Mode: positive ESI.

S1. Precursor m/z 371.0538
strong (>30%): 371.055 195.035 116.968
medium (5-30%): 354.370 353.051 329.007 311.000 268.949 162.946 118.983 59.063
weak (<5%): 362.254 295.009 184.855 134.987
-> Likely metal adduct ion. (p = 0.78). RT = 5.8 min

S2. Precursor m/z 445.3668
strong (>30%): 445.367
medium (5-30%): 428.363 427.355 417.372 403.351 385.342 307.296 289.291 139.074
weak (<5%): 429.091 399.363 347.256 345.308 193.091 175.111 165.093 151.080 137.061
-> The ion is C29H49O3+. A better scan would help confirm this. RT = 5.8 min

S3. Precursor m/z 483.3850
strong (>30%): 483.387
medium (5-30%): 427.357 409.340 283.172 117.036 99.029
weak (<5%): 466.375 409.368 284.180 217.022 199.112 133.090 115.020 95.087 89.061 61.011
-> Small ions: 95.087 C7H11+, 89.061 C4H9O2+. No confident formula. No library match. RT = 5.8 min

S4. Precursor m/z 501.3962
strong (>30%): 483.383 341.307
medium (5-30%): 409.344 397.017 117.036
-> Tentative formulas, best first: C32H53O4+, score 0.64. If right, neutral C32H52O4, [M+H]+. If C32H53O4+: assigned ions: 483.383 C32H51O3+, 341.307 C21H41O3+. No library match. RT = 5.8 min

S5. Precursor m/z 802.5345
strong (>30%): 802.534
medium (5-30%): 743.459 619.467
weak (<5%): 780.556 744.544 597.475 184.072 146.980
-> Probably PC 36:5, C44H78NO8P, as [M+Na]+. (p = 0.85). RT = 5.9 min.
Annotated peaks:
802.534 C44H78NNaO8P+ (precursor)
743.459 C41H69NaO8P+ (C3H9N lost)

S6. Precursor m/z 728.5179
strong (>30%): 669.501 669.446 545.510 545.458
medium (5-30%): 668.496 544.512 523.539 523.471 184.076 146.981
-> Best ion formula, uncertain: C38H76NNaO8P+. Likely class: Glycerophospholipids. A better scan would help confirm this. (p = 0.73). RT = 6.1 min.
Annotated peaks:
669.446 C35H67NaO8P+ (C3H9N lost)
544.512 C36H66NO2+
184.076 C12H10NO+
146.981 C2H5NaO4P+

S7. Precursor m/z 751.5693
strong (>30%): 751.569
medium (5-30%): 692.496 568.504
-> The ion is C41H81N2NaO6P+. A better scan would help confirm this. RT = 6.1 min

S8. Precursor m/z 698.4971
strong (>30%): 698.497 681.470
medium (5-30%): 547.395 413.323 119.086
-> Best ion formula, uncertain: C42H68NO7+. (p = 0.58). RT = 6.2 min.
Possible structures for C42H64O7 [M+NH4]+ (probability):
CCCCCCCCCCCCCCCCCC(=O)OCC(O)C1OC(c2ccc(C)c(C)c2)OC2COC(c3ccc(C)c(C)c3)OC21 (0.14)
something else (0.86)
Annotated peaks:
698.497 C42H68NO7+ (precursor)
681.470 C42H65O7+ (NH3 lost)
119.086 C9H11+

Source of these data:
Organism or sample type: Homo sapiens
Sample: method: positive mode QTOF; material: fasted plasma; clinical group: bipolar disorder (type I)
Title: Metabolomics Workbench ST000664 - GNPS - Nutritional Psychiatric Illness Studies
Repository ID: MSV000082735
